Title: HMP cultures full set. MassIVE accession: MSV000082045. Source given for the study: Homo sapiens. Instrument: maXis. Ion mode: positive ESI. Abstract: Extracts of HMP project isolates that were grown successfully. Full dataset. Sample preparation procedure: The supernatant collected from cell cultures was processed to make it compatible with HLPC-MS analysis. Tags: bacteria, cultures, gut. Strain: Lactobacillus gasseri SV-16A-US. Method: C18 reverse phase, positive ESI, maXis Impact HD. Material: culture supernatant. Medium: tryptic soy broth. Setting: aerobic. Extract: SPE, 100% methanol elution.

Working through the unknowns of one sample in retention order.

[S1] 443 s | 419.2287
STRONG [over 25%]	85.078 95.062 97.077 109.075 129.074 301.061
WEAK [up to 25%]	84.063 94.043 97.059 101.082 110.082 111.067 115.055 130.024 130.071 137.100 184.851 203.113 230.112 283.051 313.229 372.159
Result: By mass alone: 115.055 C9H7+, 109.075 C6H9N2+.

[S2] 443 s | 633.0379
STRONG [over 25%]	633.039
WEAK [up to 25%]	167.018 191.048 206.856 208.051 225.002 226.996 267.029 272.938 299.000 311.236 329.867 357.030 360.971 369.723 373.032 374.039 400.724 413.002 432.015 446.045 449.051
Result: Ion formula probably C25H22BrF3N4NaO4S+.
Structure candidates for C25H22BrF3N4O4S [M+Na]+, most likely first: 0.33 Saprisartan, CCc1nc(C2CC2)c(C(N)=O)n1Cc1ccc2oc(-c3ccccc3NS(=O)(=O)C(F)(F)F)c(Br)c2c1; 0.67 not listed

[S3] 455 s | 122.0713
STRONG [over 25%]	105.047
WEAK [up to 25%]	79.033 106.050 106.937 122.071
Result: Ion C6H8N3+, likely [M+H]+ of C6H7N3; structure open.

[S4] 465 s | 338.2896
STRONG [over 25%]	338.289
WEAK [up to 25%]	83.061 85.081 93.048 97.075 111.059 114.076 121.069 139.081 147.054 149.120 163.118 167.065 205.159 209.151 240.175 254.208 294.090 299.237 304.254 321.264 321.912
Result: By mass alone: 97.075 C5H9N2+, 83.061 C4H7N2+.

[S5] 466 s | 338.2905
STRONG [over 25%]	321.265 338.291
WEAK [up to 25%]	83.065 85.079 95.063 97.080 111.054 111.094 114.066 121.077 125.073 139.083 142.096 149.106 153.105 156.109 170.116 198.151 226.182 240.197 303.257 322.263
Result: Losses from the precursor: NH3 to 321.265.

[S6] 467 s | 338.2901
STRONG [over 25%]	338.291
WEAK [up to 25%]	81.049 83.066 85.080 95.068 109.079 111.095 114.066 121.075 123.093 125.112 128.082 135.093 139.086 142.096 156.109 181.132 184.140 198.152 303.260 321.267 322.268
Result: By mass alone: 123.093 C7H11N2+, 121.075 C7H9N2+.

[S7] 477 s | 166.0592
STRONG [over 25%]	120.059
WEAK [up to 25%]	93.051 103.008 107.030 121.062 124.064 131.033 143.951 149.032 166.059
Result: Ion formula probably C7H8N3O2+. Much of the strong signal is not assigned to this ion.

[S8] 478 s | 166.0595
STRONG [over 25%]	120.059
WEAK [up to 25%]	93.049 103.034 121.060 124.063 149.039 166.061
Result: Ion formula probably C7H8N3O2+. Much of the strong signal is not assigned to this ion.
